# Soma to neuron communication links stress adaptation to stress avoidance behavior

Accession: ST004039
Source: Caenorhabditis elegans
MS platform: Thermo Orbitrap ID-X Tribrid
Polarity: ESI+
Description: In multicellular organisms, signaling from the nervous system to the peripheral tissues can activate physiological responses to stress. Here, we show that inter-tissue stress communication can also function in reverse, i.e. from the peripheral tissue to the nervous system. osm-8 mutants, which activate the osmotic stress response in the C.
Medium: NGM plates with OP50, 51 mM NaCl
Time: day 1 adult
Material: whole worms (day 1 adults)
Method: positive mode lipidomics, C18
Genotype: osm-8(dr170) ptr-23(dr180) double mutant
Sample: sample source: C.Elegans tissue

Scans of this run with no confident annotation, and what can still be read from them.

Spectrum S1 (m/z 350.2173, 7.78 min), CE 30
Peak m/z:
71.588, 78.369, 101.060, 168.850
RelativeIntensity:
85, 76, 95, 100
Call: Ion formula probably C16H32NO7+. This ion alone may not settle the call. Some main peaks are unassigned, so the spectrum may be mixed.

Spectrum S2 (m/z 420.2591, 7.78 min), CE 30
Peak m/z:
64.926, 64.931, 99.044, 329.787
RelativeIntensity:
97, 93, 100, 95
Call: Ion formula probably C20H38NO8+. Some main peaks are unassigned, so the spectrum may be mixed.

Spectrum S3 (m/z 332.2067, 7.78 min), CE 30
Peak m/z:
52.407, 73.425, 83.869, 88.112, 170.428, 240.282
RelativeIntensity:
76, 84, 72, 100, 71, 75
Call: Ion formula probably C16H30NO6+. This scan alone may not settle the call. Some main peaks are unassigned, so the spectrum may be mixed.

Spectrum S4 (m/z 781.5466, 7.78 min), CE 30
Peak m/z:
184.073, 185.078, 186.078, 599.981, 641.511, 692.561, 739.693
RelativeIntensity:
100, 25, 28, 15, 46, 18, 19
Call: Ion formula C43H78N2O8P+; adduct and structure open. This ion alone may not settle the call.

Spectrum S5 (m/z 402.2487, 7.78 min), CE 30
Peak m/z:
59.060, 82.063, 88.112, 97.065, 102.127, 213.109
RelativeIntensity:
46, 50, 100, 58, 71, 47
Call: Ion formula probably C20H36NO7+. This ion alone may not settle the call. Estimated probability 0.80.
Annotated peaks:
  88.112: C5H14N+
  97.065: C6H9O+
  102.127: C6H16N+

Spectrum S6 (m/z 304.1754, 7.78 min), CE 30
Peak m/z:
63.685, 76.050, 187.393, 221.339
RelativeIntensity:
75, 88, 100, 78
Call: Ion formula probably C14H26NO6+. This ion alone may not settle the call. Some main peaks are unassigned, so the spectrum may be mixed.

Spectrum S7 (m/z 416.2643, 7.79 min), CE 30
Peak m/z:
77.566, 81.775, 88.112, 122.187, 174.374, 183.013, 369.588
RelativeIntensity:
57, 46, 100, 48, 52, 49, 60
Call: Ion formula probably C21H38NO7+. This ion alone may not settle the call. Some main peaks are unassigned, so the spectrum may be mixed. The spectrum may be mixed.

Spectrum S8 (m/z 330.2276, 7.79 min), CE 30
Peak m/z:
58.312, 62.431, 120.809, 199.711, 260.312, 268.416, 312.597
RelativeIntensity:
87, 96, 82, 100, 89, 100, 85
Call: Ion formula probably C17H32NO5+. This scan alone may not settle the call. Some main peaks are unassigned, so the spectrum may be mixed. The spectrum may be mixed.

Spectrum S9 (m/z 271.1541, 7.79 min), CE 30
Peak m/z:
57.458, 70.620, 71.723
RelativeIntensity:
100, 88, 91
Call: Ion formula probably C14H23O5+. This ion alone may not settle the call. Some main peaks are unassigned, so the spectrum may be mixed. The spectrum may be mixed.

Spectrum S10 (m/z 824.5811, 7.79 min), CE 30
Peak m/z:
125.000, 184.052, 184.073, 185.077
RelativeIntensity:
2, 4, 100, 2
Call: Probably PC 38:5;O, C46H82NO9P, as [M+H]+. Estimated probability 0.81.
Annotated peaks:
  184.073: C5H15NO4P+

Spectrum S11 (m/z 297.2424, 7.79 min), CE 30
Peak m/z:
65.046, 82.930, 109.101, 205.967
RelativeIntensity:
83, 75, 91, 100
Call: Ion formula probably C18H33O3+. Some main peaks are unassigned, so the spectrum may be mixed. The spectrum may be mixed.

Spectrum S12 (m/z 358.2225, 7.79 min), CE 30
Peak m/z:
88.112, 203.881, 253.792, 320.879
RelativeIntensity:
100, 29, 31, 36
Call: Ion formula probably C18H32NO6+. This ion alone may not settle the call. Estimated probability 0.75. The spectrum may be mixed.
Annotated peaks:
  88.112: C5H14N+

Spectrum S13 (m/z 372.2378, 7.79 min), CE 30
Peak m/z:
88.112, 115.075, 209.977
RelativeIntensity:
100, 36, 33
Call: Ion formula probably C19H34NO6+. Estimated probability 0.54. The spectrum may be mixed.
Annotated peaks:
  88.112: C5H14N+
  115.075: C6H11O2+

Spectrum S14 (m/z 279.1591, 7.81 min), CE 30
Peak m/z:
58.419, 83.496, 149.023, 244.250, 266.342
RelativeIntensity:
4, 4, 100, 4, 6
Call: C16H23O4+; most likely C16H22O4 as [M+H]+. No structure assigned. This scan alone may not settle the call. Estimated probability 0.78.
Candidates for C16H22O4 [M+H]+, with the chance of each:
  Dibutyl phthalate, CCCCOC(=O)c1ccccc1C(=O)OCCCC, p=0.29
  Diisobutyl phthalate, CC(C)COC(=O)c1ccccc1C(=O)OCC(C)C, p=0.15
  Octyl hydrogen phthalate, CCCCCCCCOC(=O)c1ccccc1C(=O)O, p=0.03
  other, p=0.53
Annotated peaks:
  149.023: C8H5O3+ loss of C8H18O

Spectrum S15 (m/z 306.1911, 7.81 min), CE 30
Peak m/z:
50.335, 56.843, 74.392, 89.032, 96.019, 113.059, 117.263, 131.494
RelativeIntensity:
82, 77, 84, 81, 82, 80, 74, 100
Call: Ion formula probably C14H28NO6+. This scan alone may not settle the call. Some main peaks are unassigned, so the spectrum may be mixed.

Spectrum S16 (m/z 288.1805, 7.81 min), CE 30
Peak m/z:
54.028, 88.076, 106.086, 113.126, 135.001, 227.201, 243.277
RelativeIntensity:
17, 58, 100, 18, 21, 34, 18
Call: Ion formula C14H26NO5+; adduct and structure open. This scan alone may not settle the call. Estimated probability 0.96. The spectrum may be mixed.
Annotated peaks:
  88.076: C4H10NO+
  106.086: C4H12NO2+ loss of C10H14O3
